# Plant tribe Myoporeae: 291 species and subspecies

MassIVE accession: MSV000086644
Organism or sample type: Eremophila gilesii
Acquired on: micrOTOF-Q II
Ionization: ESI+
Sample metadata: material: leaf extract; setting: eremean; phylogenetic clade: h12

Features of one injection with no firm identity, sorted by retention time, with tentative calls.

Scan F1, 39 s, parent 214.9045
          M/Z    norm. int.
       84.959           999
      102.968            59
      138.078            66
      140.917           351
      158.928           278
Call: Likely inorganic or metal-containing ion.

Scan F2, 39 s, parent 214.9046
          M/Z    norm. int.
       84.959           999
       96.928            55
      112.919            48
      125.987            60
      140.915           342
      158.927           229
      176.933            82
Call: Likely inorganic or metal-containing ion.

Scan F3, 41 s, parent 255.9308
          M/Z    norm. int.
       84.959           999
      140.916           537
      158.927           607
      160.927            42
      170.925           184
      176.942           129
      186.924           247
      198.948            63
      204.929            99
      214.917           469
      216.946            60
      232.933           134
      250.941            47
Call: Likely inorganic or metal-containing ion.

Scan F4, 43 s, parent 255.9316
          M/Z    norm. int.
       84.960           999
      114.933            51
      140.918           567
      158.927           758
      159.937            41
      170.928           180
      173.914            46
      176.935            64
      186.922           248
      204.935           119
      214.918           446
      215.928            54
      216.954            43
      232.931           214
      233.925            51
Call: Likely inorganic or metal-containing ion.

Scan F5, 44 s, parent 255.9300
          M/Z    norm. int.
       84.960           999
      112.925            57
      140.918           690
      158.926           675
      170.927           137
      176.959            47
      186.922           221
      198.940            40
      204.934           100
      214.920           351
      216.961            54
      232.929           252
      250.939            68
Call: Likely inorganic or metal-containing ion.

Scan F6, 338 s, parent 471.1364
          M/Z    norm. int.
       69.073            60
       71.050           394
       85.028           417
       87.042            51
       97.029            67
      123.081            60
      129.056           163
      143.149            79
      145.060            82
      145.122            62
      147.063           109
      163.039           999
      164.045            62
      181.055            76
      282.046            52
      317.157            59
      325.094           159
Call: Likely metal adduct ion.

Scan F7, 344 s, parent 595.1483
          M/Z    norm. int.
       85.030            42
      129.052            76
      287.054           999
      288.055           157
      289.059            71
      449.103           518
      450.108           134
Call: Likely formula C30H26O13 ([M+H]+, ion C30H27O13+). Class: Flavonoids.
Annotated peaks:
- 85.030: C4H5O2+
- 287.054: C15H11O6+
Structure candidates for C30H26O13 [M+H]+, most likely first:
- 10% Tiliroside, O=C(C=Cc1ccc(O)cc1)OCC1OC(Oc2c(-c3ccc(O)cc3)oc3cc(O)cc(O)c3c2=O)C(O)C(O)C1O
- 5% buddlenoid A, O=C(C=Cc1ccc(O)cc1)OCC1OC(Oc2cc(O)c3c(=O)c(O)c(-c4ccc(O)cc4)oc3c2)C(O)C(O)C1O
- 4% O=C(C=Cc1ccc(O)cc1)OCC1OC(Oc2cc3c(O)cc(=O)cc-3oc2-c2ccc(O)c(O)c2)C(O)C(O)C1O
- 3% 7-O-(4-Hydroxycinnamoyl) astragalin, O=C(C=Cc1ccc(O)cc1)Oc1cc(O)c2c(=O)c(OC3OC(CO)C(O)C(O)C3O)c(-c3ccc(O)cc3)oc2c1
- 78% not listed

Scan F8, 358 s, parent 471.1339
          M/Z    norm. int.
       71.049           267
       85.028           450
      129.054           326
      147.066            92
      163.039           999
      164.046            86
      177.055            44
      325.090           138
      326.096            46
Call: Likely metal adduct ion.

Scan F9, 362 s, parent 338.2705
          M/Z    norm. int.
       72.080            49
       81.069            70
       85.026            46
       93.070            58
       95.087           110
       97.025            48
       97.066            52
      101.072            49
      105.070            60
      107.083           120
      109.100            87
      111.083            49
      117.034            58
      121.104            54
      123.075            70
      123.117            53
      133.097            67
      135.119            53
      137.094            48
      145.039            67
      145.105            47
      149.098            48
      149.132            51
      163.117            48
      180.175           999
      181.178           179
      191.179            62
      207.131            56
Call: Tentative composition C20H36NO3+.
Annotated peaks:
- 81.069: C6H9+
- 93.070: C7H9+
- 97.066: C6H9O+
- 105.070: C8H9+
- 109.100: C8H13+
- 117.034: C8H5O+
- 149.132: C11H17+
- 180.175: C12H22N+
- 191.179: C14H23+

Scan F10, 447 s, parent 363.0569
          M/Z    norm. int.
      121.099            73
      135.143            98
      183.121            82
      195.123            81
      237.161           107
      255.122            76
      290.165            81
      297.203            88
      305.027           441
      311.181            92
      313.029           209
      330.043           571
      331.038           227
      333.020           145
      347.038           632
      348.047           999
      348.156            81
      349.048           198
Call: Likely metal adduct ion.

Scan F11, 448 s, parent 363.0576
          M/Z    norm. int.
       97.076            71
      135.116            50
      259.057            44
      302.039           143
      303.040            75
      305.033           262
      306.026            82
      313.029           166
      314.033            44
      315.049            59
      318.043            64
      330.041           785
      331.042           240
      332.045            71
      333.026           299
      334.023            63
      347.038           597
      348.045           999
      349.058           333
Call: Likely metal adduct ion.

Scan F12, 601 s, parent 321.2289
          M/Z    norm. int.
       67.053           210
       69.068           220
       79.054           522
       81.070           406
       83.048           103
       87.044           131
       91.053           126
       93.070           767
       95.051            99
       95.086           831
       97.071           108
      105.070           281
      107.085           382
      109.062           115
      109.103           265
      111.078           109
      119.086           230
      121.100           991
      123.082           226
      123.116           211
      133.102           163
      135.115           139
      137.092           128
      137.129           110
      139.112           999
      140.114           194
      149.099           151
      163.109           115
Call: Tentative composition C16H33O6+. The call may need more than this one scan.
Annotated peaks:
- 67.053: C5H7+
- 69.068: C5H9+
- 79.054: C6H7+
- 81.070: C6H9+
- 83.048: C5H7O+
- 87.044: C4H7O2+
- 91.053: C7H7+
- 93.070: C7H9+
- 95.051: C6H7O+
- 95.086: C7H11+
- 105.070: C8H9+
- 107.085: C8H11+
- 119.086: C9H11+
- 123.082: C8H11O+
- 133.102: C10H13+
- 139.112: C9H15O+

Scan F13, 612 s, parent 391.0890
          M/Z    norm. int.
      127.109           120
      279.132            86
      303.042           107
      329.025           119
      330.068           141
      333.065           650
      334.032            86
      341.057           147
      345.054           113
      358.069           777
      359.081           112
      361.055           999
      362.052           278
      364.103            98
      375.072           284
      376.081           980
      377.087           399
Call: Likely metal adduct ion.

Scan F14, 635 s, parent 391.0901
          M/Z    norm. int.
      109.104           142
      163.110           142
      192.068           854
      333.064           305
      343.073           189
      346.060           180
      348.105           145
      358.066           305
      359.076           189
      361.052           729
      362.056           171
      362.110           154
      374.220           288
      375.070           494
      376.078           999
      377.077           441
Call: Likely metal adduct ion.

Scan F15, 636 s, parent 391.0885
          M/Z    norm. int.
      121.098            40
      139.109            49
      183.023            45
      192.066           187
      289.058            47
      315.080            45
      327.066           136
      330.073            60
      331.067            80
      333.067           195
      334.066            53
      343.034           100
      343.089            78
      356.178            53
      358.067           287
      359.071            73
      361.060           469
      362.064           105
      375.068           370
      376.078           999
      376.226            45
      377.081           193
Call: Likely metal adduct ion.

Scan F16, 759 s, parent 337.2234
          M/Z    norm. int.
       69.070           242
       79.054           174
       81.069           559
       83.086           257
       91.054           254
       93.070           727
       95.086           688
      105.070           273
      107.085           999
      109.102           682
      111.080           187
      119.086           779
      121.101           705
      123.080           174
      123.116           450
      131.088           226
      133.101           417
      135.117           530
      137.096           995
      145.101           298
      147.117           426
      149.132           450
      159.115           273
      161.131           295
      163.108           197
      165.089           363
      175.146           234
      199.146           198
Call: Tentative composition C17H29N4O3+. The call may need more than this one scan.
Annotated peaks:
- 69.070: C5H9+
- 79.054: C6H7+
- 81.069: C6H9+
- 83.086: C6H11+
- 91.054: C7H7+
- 93.070: C7H9+
- 95.086: C7H11+
- 105.070: C8H9+
- 107.085: C8H11+
- 109.102: C8H13+
- 111.080: C7H11O+
- 119.086: C9H11+
- 123.080: C8H11O+
- 133.101: C10H13+
- 135.117: C10H15+
- 137.096: C9H13O+
- 145.101: C11H13+
- 147.117: C11H15+
- 149.132: C11H17+
- 159.115: C12H15+
- 161.131: C12H17+
- 163.108: C6H15N2O3+
- 175.146: C8H19N2O2+
- 199.146: C15H19+

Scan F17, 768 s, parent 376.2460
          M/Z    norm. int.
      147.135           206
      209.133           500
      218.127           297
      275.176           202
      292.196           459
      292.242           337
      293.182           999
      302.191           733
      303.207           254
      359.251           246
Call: Tentative composition C22H34NO4+. This scan alone may not settle the call.

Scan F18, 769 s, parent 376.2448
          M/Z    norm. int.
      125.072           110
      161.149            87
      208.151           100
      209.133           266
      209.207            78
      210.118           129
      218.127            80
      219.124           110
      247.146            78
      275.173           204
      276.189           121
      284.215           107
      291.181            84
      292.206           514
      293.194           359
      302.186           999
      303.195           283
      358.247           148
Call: Tentative composition C22H34NO4+. This scan alone may not settle the call.
Annotated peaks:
- 247.146: C19H19+
- 292.206: C21H26N+ (CH8O4 lost)
- 303.195: C19H27O3+ (C3H7NO lost)

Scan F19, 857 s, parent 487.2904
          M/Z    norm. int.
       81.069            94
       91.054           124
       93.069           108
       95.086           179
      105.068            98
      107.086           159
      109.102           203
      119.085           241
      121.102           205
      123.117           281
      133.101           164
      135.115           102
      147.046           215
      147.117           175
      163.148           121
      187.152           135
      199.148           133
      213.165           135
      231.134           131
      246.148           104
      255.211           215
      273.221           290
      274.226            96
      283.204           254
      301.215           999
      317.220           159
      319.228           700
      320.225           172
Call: Tentative composition C25H43O9+.
Annotated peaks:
- 81.069: C6H9+
- 91.054: C7H7+
- 93.069: C7H9+
- 95.086: C7H11+
- 105.068: C8H9+
- 107.086: C8H11+
- 109.102: C8H13+
- 119.085: C9H11+
- 133.101: C10H13+
- 147.046: C9H7O2+
- 147.117: C11H15+
- 163.148: C12H19+
- 199.148: C15H19+
- 213.165: C16H21+
- 255.211: C19H27+
- 273.221: C19H29O+
- 319.228: C20H31O3+
